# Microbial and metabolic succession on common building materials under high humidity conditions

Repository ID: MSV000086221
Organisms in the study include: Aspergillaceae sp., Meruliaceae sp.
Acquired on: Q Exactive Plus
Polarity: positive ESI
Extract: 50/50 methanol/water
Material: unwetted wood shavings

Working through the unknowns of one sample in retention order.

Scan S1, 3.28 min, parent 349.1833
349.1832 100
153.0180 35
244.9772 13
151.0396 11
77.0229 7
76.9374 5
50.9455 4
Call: The ion is C14H30NaO8+. Another ion of the same compound would help confirm this.

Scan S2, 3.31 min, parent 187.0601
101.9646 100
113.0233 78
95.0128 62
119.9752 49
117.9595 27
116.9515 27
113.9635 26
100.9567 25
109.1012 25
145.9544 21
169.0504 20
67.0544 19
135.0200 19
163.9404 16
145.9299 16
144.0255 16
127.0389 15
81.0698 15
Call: Ion C8H11O5+, likely [M+H]+ of C8H10O5; structure open. Some main peaks are unassigned, so the spectrum may be mixed.

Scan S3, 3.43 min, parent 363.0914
113.0232 100 C5H5O3+
169.0498 63 C8H9O4+
167.0702 56 C9H11O3+
95.0126 35 C5H3O2+
167.0339 19 C8H7O4+
141.0179 6 C6H5O4+
79.9391 5
139.0108 4
149.0231 4 C8H5O3+
265.0391 4
170.0533 4
123.1140 4
Call: Tentative composition C14H19O11+. Estimated probability 0.59.

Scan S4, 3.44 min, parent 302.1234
267.0859 100 C13H15O6+ loss of H2O + NH3
167.0702 69 C9H11O3+
161.0594 44 C10H9O2+
193.0860 24 C11H13O3+
151.0390 19 C8H7O3+
209.0809 19 C11H13O4+ loss of C2H7NO3
179.0705 16 C10H11O3+
137.0596 6 C8H9O2+
268.0917 4
153.0187 4 C7H5O4+
168.0721 3
176.0849 3
253.0830 3
205.0850 3
246.2324 3
262.1028 3
79.9675 3
Call: Tentative composition C13H20NO7+. Estimated probability 0.64.

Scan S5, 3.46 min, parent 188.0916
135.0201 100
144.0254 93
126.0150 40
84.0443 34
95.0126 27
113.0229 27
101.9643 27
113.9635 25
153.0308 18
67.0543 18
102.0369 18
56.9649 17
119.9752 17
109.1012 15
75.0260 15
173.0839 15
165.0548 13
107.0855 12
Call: Tentative composition C8H14NO4+. This spectrum alone may not be enough to confirm it. Some main peaks are unassigned, so the spectrum may be mixed.

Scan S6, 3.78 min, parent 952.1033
277.0338 100 C13H9O7+
303.0132 81
437.0133 54
439.0296 45 C21H11O11+
451.0283 23
276.0262 21 C13H8O7+•
469.0404 15 C22H13O12+
505.0403 11 C25H13O12+
455.0214 10
259.0231 10 C13H7O6+
495.0164 10
275.0188 10 C13H7O7+
195.0285 9 C9H7O5+
421.0157 8
493.0412 8 C24H13O12+
447.0359 7
304.0170 7
489.0463 7 C25H13O11+
Call: [M+NH4]+ of C41H26O26; a weak lead is O=C1OCC2OC(=O)c3cc(O)c(O)c(O)c3-c3c(O)c(O)c(O)c4c3C(=O)OC(C2OC(=O)c2cc(O)c(O)c(O)c2-c2cc1c(O)c(O)c2O)C1OC(=O)c2c-4c(O)c(O)c(O)c2C1O or something close to it. Class: Tannins. Estimated probability 0.52.
Structure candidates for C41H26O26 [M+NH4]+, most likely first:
Castalagin, O=C1OCC2OC(=O)c3cc(O)c(O)c(O)c3-c3c(O)c(O)c(O)c4c3C(=O)OC(C2OC(=O)c2cc(O)c(O)c(O)c2-c2c1cc(O)c(O)c2O)C1OC(=O)c2c-4c(O)c(O)c(O)c2C1O (0.18)
O=C1OC2C(COC(=O)c3cc(O)c(O)c(O)c3-c3cc1c(O)c(O)c3O)OC(=O)c1cc(O)c(O)c(O)c1-c1c(O)c(O)c(O)c3c1C(=O)OC2C1OC(=O)c2c-3c(O)c(O)c(O)c2C1O (0.04)
O=C1OCC2OC(=O)c3cc(O)c(O)c(O)c3-c3c(O)c(O)c(O)c4c3C(=O)OC(C2OC(=O)c2cc(O)c(O)c(O)c2-c2cc1c(O)c(O)c2O)C1OC(=O)c2c-4c(O)c(O)c(O)c2C1O (0.03)
none of these (0.75)

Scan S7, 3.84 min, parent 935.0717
277.0337 100 C13H9O7+
303.0131 76
437.0125 45
439.0284 36 C21H11O11+
276.0258 20 C13H8O7+•
451.0276 14
259.0236 11 C13H7O6+
275.0190 10 C13H7O7+
469.0423 9
455.0249 8 C21H11O12+
195.0289 8 C9H7O5+
447.0357 7
505.0421 7 C25H13O12+
421.0212 7
440.0327 6
495.0186 4
304.0147 4
438.0174 4
Call: [M+H]+ of C41H26O26; a weak lead is Castalagin, O=C1OCC2OC(=O)c3cc(O)c(O)c(O)c3-c3c(O)c(O)c(O)c4c3C(=O)OC(C2OC(=O)c2cc(O)c(O)c(O)c2-c2c1cc(O)c(O)c2O)C1OC(=O)c2c-4c(O)c(O)c(O)c2C1O or something close to it. Class: Tannins. Estimated probability 0.52.
Structure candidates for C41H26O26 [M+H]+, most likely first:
Castalagin, O=C1OCC2OC(=O)c3cc(O)c(O)c(O)c3-c3c(O)c(O)c(O)c4c3C(=O)OC(C2OC(=O)c2cc(O)c(O)c(O)c2-c2c1cc(O)c(O)c2O)C1OC(=O)c2c-4c(O)c(O)c(O)c2C1O (0.28)
O=C1OCC2OC(=O)c3cc(O)c(O)c(O)c3-c3c(O)c(O)c(O)c4c3C(=O)OC(C2OC(=O)c2cc(O)c(O)c(O)c2-c2cc1c(O)c(O)c2O)C1OC(=O)c2c-4c(O)c(O)c(O)c2C1O (0.06)
O=C1OC2C(COC(=O)c3cc(O)c(O)c(O)c3-c3cc1c(O)c(O)c3O)OC(=O)c1cc(O)c(O)c(O)c1-c1c(O)c(O)c(O)c3c1C(=O)OC2C1OC(=O)c2c-3c(O)c(O)c(O)c2C1O (0.04)
none of these (0.62)

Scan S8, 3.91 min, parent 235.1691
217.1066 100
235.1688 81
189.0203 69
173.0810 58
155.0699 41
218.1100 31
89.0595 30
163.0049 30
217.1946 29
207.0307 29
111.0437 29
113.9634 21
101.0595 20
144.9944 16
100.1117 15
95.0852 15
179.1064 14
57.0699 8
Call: Tentative composition C15H23O2+. Some main peaks are unassigned, so the spectrum may be mixed.

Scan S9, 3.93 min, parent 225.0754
150.0266 100
207.0652 72 C11H11O4+ loss of H2O
137.0597 49 C8H9O2+ loss of C3H4O3
149.0233 48 C8H5O3+ loss of C3H8O2
193.0497 44 C10H9O4+ loss of CH4O
180.0412 44 C9H8O4+•
113.9634 40
183.0643 39 C9H11O4+ loss of C2H2O
73.0647 37 C4H9O+
165.0542 35 C9H9O3+ loss of C2H4O2
133.0283 32 C8H5O2+ loss of C3H8O3
147.0443 28 C9H7O2+ loss of C2H6O3
99.9691 27
155.0704 26 C8H11O3+ loss of C3H2O2
105.0333 22 C7H5O+
140.9633 21
153.0546 21 C8H9O3+ loss of C3H4O2
195.0651 20 C10H11O4+ loss of CH2O
Call: The ion is C11H13O5+. Estimated probability 1.00.

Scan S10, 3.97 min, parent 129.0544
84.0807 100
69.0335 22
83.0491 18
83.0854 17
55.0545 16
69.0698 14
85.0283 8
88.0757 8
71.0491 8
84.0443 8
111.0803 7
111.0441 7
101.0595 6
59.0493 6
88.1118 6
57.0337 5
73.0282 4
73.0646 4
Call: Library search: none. No confident formula. Neutral losses: CH2O2 to 83.0491, C2H4O2 to 69.0335, C2H2O3 to 55.0545. Low-mass fragments fit 111.0441 C6H7O2+, 101.0595 C5H9O2+, 85.0283 C4H5O2+, 84.0443 C4H6NO+, 83.0491 C5H7O+, 71.0491 C4H7O+, 69.0698 C5H9+, 69.0335 C4H5O+, 59.0493 C3H7O+, 57.0337 C3H5O+, 55.0545 C4H7+.

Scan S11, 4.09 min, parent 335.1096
181.0493 100 C9H9O4+
211.0593 64 C10H11O5+
149.0229 59 C8H5O3+
153.0547 29 C8H9O3+
179.0342 28 C9H7O4+
289.1067 25
81.0697 9 C6H9+
151.0390 8 C8H7O3+
152.1440 7
209.8049 7
221.0768 7
193.2325 6
Call: Tentative composition C15H20NaO7+. Estimated probability 0.81.

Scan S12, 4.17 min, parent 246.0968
167.0701 100 C9H11O3+ loss of CH5NO3
151.0390 34 C8H7O3+ loss of C2H9NO3
137.0593 11 C8H9O2+
158.9966 10
98.9750 9
93.0696 7 C7H9+
174.0764 6 C7H12NO4+ loss of C3H4O2
211.1345 5
152.9808 5
127.0747 5 C7H11O2+
87.0763 5
80.9761 4
53.9815 4
Call: Tentative composition C10H16NO6+. Estimated probability 0.78.

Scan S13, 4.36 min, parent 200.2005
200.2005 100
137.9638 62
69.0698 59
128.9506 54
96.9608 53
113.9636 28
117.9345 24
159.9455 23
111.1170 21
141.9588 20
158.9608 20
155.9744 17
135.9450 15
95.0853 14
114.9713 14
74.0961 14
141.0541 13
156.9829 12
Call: Tentative composition C12H26NO+. This spectrum alone may not be enough to confirm it. Some main peaks are unassigned, so the spectrum may be mixed.

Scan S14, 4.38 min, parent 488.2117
331.1164 100
167.0699 47 C9H11O3+
183.0651 31 C9H11O4+
155.0698 24 C8H11O3+
209.0812 18 C11H13O4+
332.1212 16
177.0544 8 C10H9O3+
181.0854 8 C10H13O3+
149.0597 7 C9H9O2+
197.8858 4
93.0336 4
168.0725 3
95.0488 3
Call: Ion C22H34NO11+, likely [M+NH4]+ of C22H30O11; structure open. Estimated probability 0.92.
Structure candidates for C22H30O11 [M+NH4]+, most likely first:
COc1cc(C(O)C(CO)Oc2c(OC)cc(C(O)C(O)CO)cc2OC)cc(OC)c1O (in silico) (0.16)
none of these (0.84)

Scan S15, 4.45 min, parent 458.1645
183.0649 100 C9H11O4+
249.1117 75 C14H17O4+
155.0701 43 C8H11O3+
301.1063 24 C17H17O5+
123.0439 23 C7H7O2+
167.0700 7 C9H11O3+
95.0488 7 C6H7O+
137.0599 7 C8H9O2+
147.0441 6 C9H7O2+
250.1156 5
140.0468 5
79.9721 5
219.1015 4 C13H15O3+
221.0833 4
153.0185 4
111.9774 4
80.0599 3
55.8990 3
Call: Ion C20H28NO11+, likely [M+NH4]+ of C20H24O11; structure open. Estimated probability 0.76.

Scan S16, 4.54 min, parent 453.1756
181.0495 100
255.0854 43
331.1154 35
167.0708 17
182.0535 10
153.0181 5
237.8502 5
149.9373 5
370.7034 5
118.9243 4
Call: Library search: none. Formula candidates: C23H25N4O6+ (79% of fragment height). Low-mass fragments fit 167.0708 C9H11O3+.

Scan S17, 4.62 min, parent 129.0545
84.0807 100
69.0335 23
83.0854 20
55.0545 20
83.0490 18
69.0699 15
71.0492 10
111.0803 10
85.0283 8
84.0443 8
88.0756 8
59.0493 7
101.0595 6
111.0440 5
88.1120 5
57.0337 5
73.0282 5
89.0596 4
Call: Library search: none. No confident formula. Neutral losses: CH2O2 to 83.0490, C2H4O2 to 69.0335, C2H2O3 to 55.0545. Low-mass fragments fit 111.0440 C6H7O2+, 101.0595 C5H9O2+, 85.0283 C4H5O2+, 84.0443 C4H6NO+, 83.0490 C5H7O+, 71.0492 C4H7O+, 69.0699 C5H9+, 69.0335 C4H5O+, 59.0493 C3H7O+, 57.0337 C3H5O+, 55.0545 C4H7+.

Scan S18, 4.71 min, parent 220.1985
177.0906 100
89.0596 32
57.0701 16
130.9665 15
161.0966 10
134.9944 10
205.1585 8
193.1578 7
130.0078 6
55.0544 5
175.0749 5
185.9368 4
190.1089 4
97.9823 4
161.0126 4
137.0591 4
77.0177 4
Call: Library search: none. No confident formula.

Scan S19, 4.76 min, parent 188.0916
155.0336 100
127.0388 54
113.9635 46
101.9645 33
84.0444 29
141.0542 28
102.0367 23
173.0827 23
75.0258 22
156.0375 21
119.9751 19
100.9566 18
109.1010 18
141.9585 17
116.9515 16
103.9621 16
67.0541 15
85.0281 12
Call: Tentative composition C8H14NO4+. Some main peaks are unassigned, so the spectrum may be mixed.

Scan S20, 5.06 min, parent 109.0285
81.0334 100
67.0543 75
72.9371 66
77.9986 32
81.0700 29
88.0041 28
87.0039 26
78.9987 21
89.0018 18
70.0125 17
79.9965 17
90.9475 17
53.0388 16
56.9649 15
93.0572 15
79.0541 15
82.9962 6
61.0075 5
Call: The ion is C6H5O2+. Some main peaks are unassigned, so the spectrum may be mixed.

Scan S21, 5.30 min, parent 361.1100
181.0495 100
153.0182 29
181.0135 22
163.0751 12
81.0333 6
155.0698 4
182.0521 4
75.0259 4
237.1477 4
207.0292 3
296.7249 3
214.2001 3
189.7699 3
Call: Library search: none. Formula candidates: C19H21O5S+ (74% of fragment height). Under C19H21O5S+: assigned ions: 181.0495 C9H9O4+, 181.0135 C8H5O5+, 163.0751 C10H11O2+, 155.0698 C8H11O3+, 153.0182 C7H5O4+, 81.0333 C5H5O+.

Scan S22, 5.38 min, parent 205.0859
149.0231 100 C8H5O3+ loss of C4H8
163.9401 25
145.9294 23
96.9607 12
128.9507 12
57.0699 9 C4H9+
101.9644 9
113.9634 9
141.9584 9
135.9450 7
117.9347 7
109.0282 7 C6H5O2+ loss of C6H8O
105.9348 7
87.0439 5 C4H7O2+
55.9346 4
85.0282 4 C4H5O2+
69.0333 4
73.9447 3
Call: [M+H-H2O]+ of C12H14O4; best candidate, uncertain: Monobutyl phthalate, CCCCOC(=O)c1ccccc1C(=O)O. Class: Benzene and substituted derivatives. Estimated probability 0.59.
Structure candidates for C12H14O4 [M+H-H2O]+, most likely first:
Monobutyl phthalate, CCCCOC(=O)c1ccccc1C(=O)O (0.59)
none of these (0.41)

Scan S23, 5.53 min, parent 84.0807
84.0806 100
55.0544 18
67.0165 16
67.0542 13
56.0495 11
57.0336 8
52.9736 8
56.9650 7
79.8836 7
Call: The ion is C5H10N+.

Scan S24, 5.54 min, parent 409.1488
125.0595 100 C7H9O2+
151.0388 58 C8H7O3+
167.0700 41 C9H11O3+
177.0540 40 C10H9O3+
165.0547 34 C9H9O3+
149.0593 32 C9H9O2+
195.0652 30 C10H11O4+
135.0437 25 C8H7O2+
213.0750 22 C10H13O5+
137.0597 17 C8H9O2+
110.0364 13 C6H6O2+•
153.0548 13 C8H9O3+
163.0387 12 C9H7O3+
147.0443 5 C9H7O2+
133.0284 5 C8H5O2+
93.0337 4 C6H5O+
107.0493 4
278.0352 4
Call: Ion C20H25O9+, likely [M+H]+ of C20H24O9; structure open. Estimated probability 0.87.
Structure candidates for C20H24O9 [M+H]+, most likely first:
COc1cc(C(=O)C(CO)Oc2ccc(C(O)C(O)CO)cc2OC)ccc1O (in silico) (0.08)
COc1cc(C(O)C(CO)Oc2c(OC)cc(C(=O)CO)cc2OC)ccc1O (0.03)
none of these (0.89)

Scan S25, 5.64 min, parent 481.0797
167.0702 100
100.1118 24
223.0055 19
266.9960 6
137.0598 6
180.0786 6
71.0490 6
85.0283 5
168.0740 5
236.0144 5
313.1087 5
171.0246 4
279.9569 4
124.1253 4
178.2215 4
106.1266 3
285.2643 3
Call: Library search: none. No confident formula. Low-mass fragments fit 100.1118 C6H14N+, 71.0490 C4H7O+.
